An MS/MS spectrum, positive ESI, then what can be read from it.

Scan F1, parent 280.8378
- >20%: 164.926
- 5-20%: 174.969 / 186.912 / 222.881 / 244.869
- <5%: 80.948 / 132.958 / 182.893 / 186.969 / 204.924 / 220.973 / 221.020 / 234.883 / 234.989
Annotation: Reads as inorganic or metal-containing ion. Estimated probability 0.65. Retention time: 0.7 min.

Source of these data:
Source: Mus musculus
Mass spectrometer: Q Exactive HF
Material: pancreatic islets
Data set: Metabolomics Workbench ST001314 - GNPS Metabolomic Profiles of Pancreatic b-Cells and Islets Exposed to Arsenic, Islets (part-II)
